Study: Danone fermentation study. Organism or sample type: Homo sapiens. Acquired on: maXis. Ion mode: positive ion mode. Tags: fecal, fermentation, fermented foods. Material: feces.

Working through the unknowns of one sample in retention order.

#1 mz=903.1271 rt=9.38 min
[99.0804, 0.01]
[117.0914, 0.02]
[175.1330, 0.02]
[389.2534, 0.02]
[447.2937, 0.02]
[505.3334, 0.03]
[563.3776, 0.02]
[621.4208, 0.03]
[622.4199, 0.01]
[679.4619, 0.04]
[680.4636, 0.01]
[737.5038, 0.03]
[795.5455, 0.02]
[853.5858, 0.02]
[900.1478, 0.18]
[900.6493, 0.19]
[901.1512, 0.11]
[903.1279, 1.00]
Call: Fragments with one fitting formula: 117.0914 C6H13O2+.

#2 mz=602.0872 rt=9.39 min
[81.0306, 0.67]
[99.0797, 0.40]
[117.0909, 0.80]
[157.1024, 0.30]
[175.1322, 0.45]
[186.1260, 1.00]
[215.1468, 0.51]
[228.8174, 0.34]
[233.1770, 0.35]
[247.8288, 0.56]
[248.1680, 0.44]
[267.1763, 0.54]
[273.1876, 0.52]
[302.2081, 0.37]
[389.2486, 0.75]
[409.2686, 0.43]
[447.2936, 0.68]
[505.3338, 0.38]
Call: Fragments with one fitting formula: 117.0909 C6H13O2+.

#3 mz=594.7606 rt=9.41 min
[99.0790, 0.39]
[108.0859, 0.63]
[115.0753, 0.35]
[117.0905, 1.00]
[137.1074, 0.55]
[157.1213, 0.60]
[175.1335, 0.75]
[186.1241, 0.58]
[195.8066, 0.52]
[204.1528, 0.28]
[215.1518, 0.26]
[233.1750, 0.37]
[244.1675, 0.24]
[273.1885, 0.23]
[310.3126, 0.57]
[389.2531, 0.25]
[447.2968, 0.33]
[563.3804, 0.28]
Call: Fragments with one fitting formula: 137.1074 C8H13N2+, 115.0753 C6H11O2+.
